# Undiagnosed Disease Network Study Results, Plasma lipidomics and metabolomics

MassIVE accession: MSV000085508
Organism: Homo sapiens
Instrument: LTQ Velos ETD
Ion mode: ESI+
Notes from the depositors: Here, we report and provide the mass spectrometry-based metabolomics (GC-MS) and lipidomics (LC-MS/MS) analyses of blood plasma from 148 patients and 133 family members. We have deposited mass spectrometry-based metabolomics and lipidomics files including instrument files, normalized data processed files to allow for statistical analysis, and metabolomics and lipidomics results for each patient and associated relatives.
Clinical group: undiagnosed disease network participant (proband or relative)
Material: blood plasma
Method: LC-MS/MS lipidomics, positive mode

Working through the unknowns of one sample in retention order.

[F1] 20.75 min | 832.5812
113.0198 2
146.9820 39 C2H5NaO4P+
165.8928 2
227.7683 2
239.8281 2
341.3052 6 C21H41O3+
489.2386 5 C25H39NaO6P+
566.8923 2
573.3124 2
627.5376 10
638.1552 3
646.9211 2
649.5175 100
773.5106 19 C43H75NaO8P+
832.5690 3
Assignment: A weak lead: PC 38:4, C46H84NO8P, [M+Na]+. Confidence 0.50.

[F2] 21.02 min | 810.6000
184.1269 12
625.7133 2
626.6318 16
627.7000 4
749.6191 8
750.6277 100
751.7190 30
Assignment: Best ion formula, uncertain: C46H85NO8P+. A better scan would help confirm this.

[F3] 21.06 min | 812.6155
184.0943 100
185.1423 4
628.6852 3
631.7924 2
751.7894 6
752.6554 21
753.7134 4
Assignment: Best ion formula, uncertain: C46H87NO8P+.

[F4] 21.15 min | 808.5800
146.9820 58 C2H5NaO4P+
184.0737 20
465.2383 4
603.5353 32
625.5170 100
749.5102 52 C41H75NaO8P+
808.5845 28 precursor
Assignment: Best ion formula, uncertain: C44H84NNaO8P+. Likely class: Glycerophospholipids. Confidence 0.64.

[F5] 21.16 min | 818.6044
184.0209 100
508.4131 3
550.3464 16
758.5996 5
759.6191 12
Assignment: Best ion formula, uncertain: C48H85NO7P+. A better scan would help confirm this. Some main peaks are unassigned, so the spectrum may be mixed.

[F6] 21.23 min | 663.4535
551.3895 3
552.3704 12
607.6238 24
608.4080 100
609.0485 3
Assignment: Composition C42H64O4P+; not identified further. A better scan would help confirm this. Some main peaks are unassigned, so the spectrum may be mixed.

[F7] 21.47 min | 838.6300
184.0605 100 C8H10NO4+
185.0478 12 C11H7NO2+•
186.0649 4
777.7577 2
778.6209 11
779.5706 10
Assignment: A weak lead: PC 40:4, C48H88NO8P, [M+H]+. A better scan would help confirm this. Confidence 0.61.

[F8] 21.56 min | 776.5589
184.0854 4
385.3094 31 C26H41O2+
392.3077 100
392.9201 3
635.6577 3
651.7198 4
652.6251 3
758.6256 16
Assignment: Composition C45H79NO7P+; not identified further. Likely class: Glycerophospholipids. A better scan would help confirm this. Confidence 0.91.

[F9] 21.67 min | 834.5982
146.9820 56 C2H5NaO4P+
184.0735 16
341.3057 5 C21H41O3+
469.2690 2
491.2533 6 C25H41NaO6P+
629.5509 26
651.5322 100
775.5250 21 C43H77NaO8P+
834.5992 7 precursor
Assignment: Best ion formula, uncertain: C46H86NNaO8P+. Likely class: Glycerophospholipids. Confidence 0.59.

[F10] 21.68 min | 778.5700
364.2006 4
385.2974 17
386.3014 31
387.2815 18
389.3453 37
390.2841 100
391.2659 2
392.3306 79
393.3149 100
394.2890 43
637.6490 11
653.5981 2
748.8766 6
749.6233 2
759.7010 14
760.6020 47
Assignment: Best ion formula, uncertain: C45H81NO7P+. A better scan would help confirm this.

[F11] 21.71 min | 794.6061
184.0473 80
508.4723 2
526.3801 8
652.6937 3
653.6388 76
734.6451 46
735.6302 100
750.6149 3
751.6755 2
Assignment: Best ion formula, uncertain: C46H85NO7P+. A better scan would help confirm this.

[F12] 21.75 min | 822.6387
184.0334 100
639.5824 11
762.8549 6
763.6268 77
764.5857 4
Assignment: Best ion formula, uncertain: C48H89NO7P+. A better scan would help confirm this. Some main peaks are unassigned, so the spectrum may be mixed.

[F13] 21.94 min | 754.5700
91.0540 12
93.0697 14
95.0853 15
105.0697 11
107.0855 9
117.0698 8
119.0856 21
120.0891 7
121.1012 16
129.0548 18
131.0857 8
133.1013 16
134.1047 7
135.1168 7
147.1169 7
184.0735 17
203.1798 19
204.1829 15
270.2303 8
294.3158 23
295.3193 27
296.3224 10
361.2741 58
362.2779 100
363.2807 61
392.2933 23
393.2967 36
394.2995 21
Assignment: Low-mass fragments fit 147.1169 C11H15+, 135.1168 C10H15+, 133.1013 C10H13+, 131.0857 C10H11+, 129.0548 C6H9O3+, 121.1012 C9H13+, 119.0856 C9H11+, 117.0698 C9H9+, 107.0855 C8H11+, 105.0697 C8H9+, 95.0853 C7H11+, 93.0697 C7H9+, 91.0540 C7H7+. No confident formula. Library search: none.

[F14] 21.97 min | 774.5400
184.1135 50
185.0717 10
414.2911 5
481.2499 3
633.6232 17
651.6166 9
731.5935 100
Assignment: Best ion formula, uncertain: C43H78NNaO7P+. A better scan would help confirm this. Some main peaks are unassigned, so the spectrum may be mixed.

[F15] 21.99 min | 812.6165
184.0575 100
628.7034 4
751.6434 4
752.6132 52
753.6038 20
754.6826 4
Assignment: Best ion formula, uncertain: C46H87NO8P+.

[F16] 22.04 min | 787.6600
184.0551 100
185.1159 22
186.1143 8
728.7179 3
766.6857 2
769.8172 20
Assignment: Best ion formula, uncertain: C45H90N2O6P+. What was isolated is the M+2 isotope of that ion.

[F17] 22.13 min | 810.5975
146.9820 100 C2H5NaO4P+
184.0737 23
265.2527 3
467.2538 7 C23H41NaO6P+
605.5510 54
627.5324 86 C39H72NaO4+
751.5253 29 C41H77NaO8P+
810.5999 11 precursor
Assignment: Best ion formula, uncertain: C44H86NNaO8P+. A better scan would help confirm this. Confidence 0.89.

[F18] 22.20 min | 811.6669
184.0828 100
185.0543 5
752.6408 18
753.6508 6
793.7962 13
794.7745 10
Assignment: Best ion formula, uncertain: C47H92N2O6P+. A better scan would help confirm this.

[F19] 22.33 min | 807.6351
146.9821 10 C2H5NaO4P+
584.5781 3
602.5883 2
624.5696 100
748.5629 38 C42H80NNaO6P+
807.6361 3 precursor
Assignment: A weak lead: SM 40:2;O2, C45H89N2O6P, [M+Na]+. Confidence 0.51.
